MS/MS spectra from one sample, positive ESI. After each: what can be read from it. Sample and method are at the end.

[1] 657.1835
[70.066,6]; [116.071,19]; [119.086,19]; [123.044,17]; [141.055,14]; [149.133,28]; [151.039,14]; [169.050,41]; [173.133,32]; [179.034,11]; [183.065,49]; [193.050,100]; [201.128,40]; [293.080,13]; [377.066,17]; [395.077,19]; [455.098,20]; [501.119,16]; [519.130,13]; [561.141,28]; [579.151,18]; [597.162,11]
Small ions: 173.133 C13H17+, 123.044 C7H7O2+, 119.086 C9H11+, 116.071 C5H10NO2+, 70.066 C4H8N+. Observed at 34.9 min.

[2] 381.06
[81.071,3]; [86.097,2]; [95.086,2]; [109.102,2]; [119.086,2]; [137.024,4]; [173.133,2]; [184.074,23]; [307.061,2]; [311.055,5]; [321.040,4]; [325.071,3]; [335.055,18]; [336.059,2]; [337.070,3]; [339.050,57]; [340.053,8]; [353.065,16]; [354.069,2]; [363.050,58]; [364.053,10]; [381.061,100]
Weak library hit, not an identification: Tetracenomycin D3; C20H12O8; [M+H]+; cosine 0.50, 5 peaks. Observed at 34.8 min.

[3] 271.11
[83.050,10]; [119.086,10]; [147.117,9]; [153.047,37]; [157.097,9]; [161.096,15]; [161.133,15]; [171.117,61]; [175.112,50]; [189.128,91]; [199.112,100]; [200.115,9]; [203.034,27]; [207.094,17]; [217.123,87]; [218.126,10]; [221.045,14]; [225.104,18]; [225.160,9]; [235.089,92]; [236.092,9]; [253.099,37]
Small ions: 171.117 C13H15+, 161.133 C12H17+, 147.117 C11H15+, 119.086 C9H11+, 83.050 C5H7O+. Observed at 35.0 min.

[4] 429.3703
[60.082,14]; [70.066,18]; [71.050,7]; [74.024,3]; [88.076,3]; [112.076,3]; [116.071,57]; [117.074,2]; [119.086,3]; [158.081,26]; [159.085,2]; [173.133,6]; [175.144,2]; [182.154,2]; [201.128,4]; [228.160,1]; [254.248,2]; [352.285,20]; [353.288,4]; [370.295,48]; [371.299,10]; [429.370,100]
Small ions: 173.133 C13H17+, 119.086 C9H11+, 116.071 C5H10NO2+, 88.076 C4H10NO+, 74.024 C2H4NO2+, 71.050 C4H7O+, 70.066 C4H8N+, 60.082 C3H10N+. Often a marker: 70.066 (proline immonium); isomers are possible. Observed at 34.8 min.

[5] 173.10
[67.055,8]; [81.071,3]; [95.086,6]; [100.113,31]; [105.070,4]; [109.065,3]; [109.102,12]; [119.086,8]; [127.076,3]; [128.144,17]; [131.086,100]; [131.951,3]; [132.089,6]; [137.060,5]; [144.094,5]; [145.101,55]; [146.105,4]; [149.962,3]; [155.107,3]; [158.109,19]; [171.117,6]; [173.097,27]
Small ions: 109.102 C8H13+, 100.113 C6H14N+, 95.086 C7H11+, 67.055 C5H7+. Observed at 34.8 min.

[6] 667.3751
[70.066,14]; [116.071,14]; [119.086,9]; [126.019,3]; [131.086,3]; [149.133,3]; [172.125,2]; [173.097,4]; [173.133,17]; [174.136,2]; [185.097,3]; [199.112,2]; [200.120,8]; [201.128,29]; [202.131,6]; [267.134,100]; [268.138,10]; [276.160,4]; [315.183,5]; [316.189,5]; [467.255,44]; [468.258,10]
Small ions: 173.133 C13H17+, 119.086 C9H11+, 116.071 C5H10NO2+, 70.066 C4H8N+. Observed at 34.9 min.

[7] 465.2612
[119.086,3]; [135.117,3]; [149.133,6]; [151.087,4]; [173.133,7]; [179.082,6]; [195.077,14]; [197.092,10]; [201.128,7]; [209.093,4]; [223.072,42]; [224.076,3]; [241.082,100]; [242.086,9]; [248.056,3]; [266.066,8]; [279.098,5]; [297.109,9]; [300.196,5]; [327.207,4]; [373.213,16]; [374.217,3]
Small ions: 173.133 C13H17+. Observed at 34.9 min.

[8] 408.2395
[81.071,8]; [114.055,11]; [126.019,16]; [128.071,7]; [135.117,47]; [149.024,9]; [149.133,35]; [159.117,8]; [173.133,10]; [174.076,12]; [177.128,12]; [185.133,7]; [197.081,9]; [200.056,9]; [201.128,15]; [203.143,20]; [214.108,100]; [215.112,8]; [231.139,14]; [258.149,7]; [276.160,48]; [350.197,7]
Small ions: 173.133 C13H17+, 159.117 C12H15+, 128.071 C6H10NO2+, 126.019 C5H4NO3+, 114.055 C5H8NO2+, 81.071 C6H9+. Observed at 34.8 min.

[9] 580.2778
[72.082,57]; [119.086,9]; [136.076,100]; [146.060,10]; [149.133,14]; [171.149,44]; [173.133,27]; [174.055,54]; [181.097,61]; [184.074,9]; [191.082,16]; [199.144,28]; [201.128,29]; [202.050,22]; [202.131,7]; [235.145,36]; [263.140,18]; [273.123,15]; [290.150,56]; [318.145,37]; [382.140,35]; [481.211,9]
Small ions: 173.133 C13H17+, 119.086 C9H11+, 72.082 C4H10N+. Observed at 34.9 min.

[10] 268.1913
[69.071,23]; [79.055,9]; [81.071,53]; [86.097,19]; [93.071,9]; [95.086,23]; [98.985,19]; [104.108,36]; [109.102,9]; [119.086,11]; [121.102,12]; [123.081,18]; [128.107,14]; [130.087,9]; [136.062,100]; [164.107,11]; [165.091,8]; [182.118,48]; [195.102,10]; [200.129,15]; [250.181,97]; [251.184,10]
Small ions: 164.107 C10H14NO+, 130.087 C6H12NO2+, 128.107 C7H14NO+, 123.081 C8H11O+, 121.102 C9H13+, 119.086 C9H11+, 109.102 C8H13+, 104.108 C5H14NO+, 95.086 C7H11+, 93.071 C7H9+, 86.097 C5H12N+, 81.071 C6H9+, 79.055 C6H7+, 69.071 C5H9+. Often a marker: 104.108 (choline), 86.097 (leucine or isoleucine immonium); isomers are possible. Observed at 34.8 min.

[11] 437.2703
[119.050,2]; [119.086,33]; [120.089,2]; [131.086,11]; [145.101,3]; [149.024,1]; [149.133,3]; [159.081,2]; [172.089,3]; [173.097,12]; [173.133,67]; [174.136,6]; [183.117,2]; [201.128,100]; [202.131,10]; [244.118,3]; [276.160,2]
Small ions: 173.133 C13H17+, 131.086 C10H11+, 119.086 C9H11+. Observed at 34.8 min.

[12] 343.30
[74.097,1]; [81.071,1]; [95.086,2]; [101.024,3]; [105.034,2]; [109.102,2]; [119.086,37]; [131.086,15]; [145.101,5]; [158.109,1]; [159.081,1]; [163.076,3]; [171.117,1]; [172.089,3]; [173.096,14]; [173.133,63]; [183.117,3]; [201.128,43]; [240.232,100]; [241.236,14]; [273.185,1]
Small ions: 173.133 C13H17+, 131.086 C10H11+, 119.086 C9H11+. Observed at 34.9 min.

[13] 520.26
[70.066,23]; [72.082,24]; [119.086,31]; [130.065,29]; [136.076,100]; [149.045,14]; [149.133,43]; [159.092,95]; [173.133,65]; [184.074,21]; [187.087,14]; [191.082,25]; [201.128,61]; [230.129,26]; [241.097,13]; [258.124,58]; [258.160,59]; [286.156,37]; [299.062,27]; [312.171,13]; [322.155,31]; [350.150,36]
Small ions: 173.133 C13H17+, 159.092 C10H11N2+, 149.045 C5H9O5+, 130.065 C9H8N+, 119.086 C9H11+, 72.082 C4H10N+, 70.066 C4H8N+. Often a marker: 159.092 (tryptophan immonium), 130.065 (indole methylene), 70.066 (proline immonium); isomers are possible. Observed at 35.0 min.

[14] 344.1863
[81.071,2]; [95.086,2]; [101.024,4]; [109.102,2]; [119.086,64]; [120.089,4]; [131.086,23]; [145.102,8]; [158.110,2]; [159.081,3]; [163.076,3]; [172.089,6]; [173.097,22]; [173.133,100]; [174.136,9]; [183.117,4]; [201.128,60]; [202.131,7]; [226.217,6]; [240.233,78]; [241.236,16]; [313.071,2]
Small ions: 173.133 C13H17+, 145.102 C11H13+, 131.086 C10H11+, 119.086 C9H11+. Observed at 34.8 min.

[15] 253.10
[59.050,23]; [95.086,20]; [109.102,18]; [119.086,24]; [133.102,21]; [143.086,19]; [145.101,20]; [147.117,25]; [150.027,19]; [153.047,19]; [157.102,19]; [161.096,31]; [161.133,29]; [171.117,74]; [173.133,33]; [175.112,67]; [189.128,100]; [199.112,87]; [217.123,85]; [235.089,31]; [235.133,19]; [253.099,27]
Small ions: 173.133 C13H17+, 171.117 C13H15+, 161.133 C12H17+, 157.102 C12H13+, 147.117 C11H15+, 145.101 C11H13+, 143.086 C11H11+, 133.102 C10H13+, 119.086 C9H11+, 109.102 C8H13+, 95.086 C7H11+, 59.050 C3H7O+. Observed at 35.0 min.

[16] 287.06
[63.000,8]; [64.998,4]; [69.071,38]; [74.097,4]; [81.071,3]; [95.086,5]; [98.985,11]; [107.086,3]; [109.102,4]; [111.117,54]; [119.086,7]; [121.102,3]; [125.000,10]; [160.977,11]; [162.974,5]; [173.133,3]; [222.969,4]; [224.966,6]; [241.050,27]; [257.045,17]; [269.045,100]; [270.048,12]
Small ions: 119.086 C9H11+, 95.086 C7H11+, 69.071 C5H9+. Observed at 34.8 min.

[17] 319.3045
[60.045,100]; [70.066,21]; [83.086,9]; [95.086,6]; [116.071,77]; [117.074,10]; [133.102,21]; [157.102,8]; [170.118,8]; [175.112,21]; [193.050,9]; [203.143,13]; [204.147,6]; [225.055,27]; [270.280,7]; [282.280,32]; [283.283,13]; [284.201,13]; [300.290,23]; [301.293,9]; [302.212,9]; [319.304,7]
Small ions: 116.071 C5H10NO2+, 95.086 C7H11+, 83.086 C6H11+, 70.066 C4H8N+, 60.045 C2H6NO+. Often a marker: 70.066 (proline immonium); isomers are possible. Observed at 34.9 min.

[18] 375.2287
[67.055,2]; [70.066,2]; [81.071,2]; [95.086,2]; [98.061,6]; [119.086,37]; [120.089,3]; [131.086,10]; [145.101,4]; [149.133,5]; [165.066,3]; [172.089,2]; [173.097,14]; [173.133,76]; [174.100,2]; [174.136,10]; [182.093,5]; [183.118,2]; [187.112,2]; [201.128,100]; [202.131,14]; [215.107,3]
Small ions: 173.133 C13H17+, 131.086 C10H11+, 119.086 C9H11+, 98.061 C5H8NO+. Observed at 34.8 min.

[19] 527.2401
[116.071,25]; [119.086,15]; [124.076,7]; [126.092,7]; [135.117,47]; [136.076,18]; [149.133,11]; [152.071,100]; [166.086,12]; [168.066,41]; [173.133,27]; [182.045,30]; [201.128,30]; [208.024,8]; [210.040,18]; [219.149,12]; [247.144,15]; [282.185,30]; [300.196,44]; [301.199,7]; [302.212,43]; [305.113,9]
Small ions: 173.133 C13H17+, 124.076 C7H10NO+, 119.086 C9H11+, 116.071 C5H10NO2+. Observed at 35.0 min.

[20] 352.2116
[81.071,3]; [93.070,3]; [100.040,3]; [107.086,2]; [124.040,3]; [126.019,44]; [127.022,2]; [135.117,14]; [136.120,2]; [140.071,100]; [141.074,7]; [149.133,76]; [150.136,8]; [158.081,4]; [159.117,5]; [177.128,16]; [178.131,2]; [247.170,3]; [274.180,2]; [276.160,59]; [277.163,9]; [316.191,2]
Small ions: 126.019 C5H4NO3+. Observed at 34.9 min.

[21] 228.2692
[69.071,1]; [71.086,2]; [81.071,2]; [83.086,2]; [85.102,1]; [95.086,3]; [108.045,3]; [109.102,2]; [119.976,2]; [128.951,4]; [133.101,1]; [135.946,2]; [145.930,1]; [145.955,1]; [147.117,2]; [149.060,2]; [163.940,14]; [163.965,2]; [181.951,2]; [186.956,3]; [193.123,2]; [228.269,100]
Small ions: 85.102 C6H13+, 71.086 C5H11+. Observed at 35.0 min.

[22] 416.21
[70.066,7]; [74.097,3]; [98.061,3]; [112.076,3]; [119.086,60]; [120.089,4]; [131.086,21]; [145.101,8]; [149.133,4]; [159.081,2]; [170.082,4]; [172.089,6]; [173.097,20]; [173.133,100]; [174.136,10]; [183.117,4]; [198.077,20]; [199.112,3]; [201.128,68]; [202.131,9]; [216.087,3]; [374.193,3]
Small ions: 173.133 C13H17+, 145.101 C11H13+, 131.086 C10H11+, 119.086 C9H11+, 70.066 C4H8N+. Observed at 35.0 min.

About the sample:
Sample origin: Aspergillus aculeatus
Instrument: Q Exactive
Title: FAC-MS A terreus
